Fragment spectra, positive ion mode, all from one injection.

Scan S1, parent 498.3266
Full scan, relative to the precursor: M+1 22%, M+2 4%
57.034: 21, 59.050: 185 C3H7O+, 81.070: 22, 87.044: 999 C4H7O2+,
88.047: 20, 101.060: 106 C5H9O2+, 145.086: 23, 163.096: 20,
203.128: 87 C10H19O4+, 261.170: 27, 498.327: 116 C23H48NO10+ (precursor)
Annotation: Ion C23H48NO10+, likely [M+NH4]+ of C23H44O10; structure open. tR 13.1 min. Energy setting: 30.
Structure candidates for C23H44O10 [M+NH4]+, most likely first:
  CC(COC(C)COC(C)COC(C)COC(C)COC(C)COC(C)COC=O)OC=O (in silico), p=17%
  something else, p=83%

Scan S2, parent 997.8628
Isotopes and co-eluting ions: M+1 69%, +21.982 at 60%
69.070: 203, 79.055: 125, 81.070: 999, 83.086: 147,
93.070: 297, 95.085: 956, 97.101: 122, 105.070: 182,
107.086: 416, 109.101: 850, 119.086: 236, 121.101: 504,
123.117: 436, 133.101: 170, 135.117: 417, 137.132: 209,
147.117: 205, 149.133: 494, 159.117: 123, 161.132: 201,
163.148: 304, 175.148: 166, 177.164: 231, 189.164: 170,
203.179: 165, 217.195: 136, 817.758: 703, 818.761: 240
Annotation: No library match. No confident formula. By mass alone: 163.148 C12H19+, 161.132 C12H17+, 159.117 C12H15+, 149.133 C11H17+, 147.117 C11H15+, 137.132 C10H17+, 135.117 C10H15+, 123.117 C9H15+, 121.101 C9H13+, 119.086 C9H11+, 109.101 C8H13+, 107.086 C8H11+, 105.070 C8H9+, 97.101 C7H13+, 95.085 C7H11+, 93.070 C7H9+, 83.086 C6H11+, 81.070 C6H9+, 79.055 C6H7+, 69.070 C5H9+. tR 13.1 min. Energy setting: 30.

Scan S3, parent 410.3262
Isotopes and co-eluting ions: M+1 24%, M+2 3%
57.071: 31, 71.086: 71 C5H11+, 81.070: 56 C6H9+, 84.081: 107,
85.101: 38, 93.070: 26, 95.085: 53 C7H11+, 107.085: 36,
109.101: 38, 121.101: 35, 135.117: 55 C10H15+, 147.117: 39,
149.133: 36, 161.133: 39, 163.148: 27, 175.148: 33,
195.138: 31, 199.169: 999 C12H23O2+, 200.173: 48, 215.180: 52 C16H23+ (C8H21NO4 lost),
221.154: 32, 243.211: 27, 339.268: 71 C24H35O+ (H9NO3 lost), 357.279: 696 C24H37O2+ (2 H2O + NH3 lost),
358.282: 69, 375.288: 46 C24H39O3+ (H2O + NH3 lost), 393.284: 60, 410.320: 33
Annotation: [M+NH4]+ of C24H40O4; probably ChenoDeoxyCholic acid, CC(CCC(=O)O)C1CCC2C3C(O)CC4CC(O)CCC4(C)C3CCC12C or a near isomer. Class: Steroids and steroid derivatives. tR 13.1 min. Energy setting: 30.

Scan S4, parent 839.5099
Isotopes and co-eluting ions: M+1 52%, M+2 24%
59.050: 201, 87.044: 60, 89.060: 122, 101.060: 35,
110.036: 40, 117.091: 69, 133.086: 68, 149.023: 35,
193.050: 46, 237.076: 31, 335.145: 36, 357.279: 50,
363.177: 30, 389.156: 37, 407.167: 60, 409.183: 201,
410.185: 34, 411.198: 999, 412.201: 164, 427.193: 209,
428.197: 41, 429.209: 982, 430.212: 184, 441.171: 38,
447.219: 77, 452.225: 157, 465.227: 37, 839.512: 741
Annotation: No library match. No confident formula. By mass alone: 117.091 C6H13O2+, 89.060 C4H9O2+, 87.044 C4H7O2+, 59.050 C3H7O+. tR 13.1 min. Energy setting: 30.

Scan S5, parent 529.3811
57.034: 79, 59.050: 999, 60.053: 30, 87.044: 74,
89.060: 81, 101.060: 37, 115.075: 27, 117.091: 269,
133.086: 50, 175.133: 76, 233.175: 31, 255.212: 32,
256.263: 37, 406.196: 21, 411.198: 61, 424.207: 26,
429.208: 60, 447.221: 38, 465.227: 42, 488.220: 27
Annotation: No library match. No confident formula. By mass alone: 117.091 C6H13O2+, 89.060 C4H9O2+, 87.044 C4H7O2+, 59.050 C3H7O+, 57.034 C3H5O+. The spectrum may be mixed. tR 13.1 min. Energy setting: 30.

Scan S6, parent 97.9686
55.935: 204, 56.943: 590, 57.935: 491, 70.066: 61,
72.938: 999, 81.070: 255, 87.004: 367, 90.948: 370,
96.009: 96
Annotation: Likely inorganic or metal-containing ion. The spectrum may be mixed. tR 13.2 min. Energy setting: 30.

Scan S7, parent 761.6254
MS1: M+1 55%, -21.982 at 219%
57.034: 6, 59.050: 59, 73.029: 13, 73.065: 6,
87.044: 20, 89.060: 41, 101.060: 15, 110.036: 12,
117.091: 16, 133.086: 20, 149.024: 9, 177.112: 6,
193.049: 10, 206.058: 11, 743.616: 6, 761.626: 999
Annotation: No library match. No confident formula. Neutral losses: H2O to 743.616. By mass alone: 117.091 C6H13O2+, 101.060 C5H9O2+, 89.060 C4H9O2+, 87.044 C4H7O2+, 73.065 C4H9O+, 73.029 C3H5O2+, 59.050 C3H7O+, 57.034 C3H5O+. Commonly read as 89.060 (polyethylene glycol unit), though other structures fit. tR 13.2 min. Energy setting: 30.

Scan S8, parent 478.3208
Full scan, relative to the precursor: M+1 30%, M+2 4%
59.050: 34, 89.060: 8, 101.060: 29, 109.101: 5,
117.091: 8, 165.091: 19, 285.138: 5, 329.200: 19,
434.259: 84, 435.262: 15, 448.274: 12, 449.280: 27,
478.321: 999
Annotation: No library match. Ranked ion formulas (unconfirmed): C24H48NO6S+ 0.10. By mass alone: 117.091 C6H13O2+, 109.101 C8H13+, 101.060 C5H9O2+, 89.060 C4H9O2+, 59.050 C3H7O+. tR 13.2 min. Energy setting: 30.

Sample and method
Instrument: Thermo Scientific Q Exactive Plus
MassIVE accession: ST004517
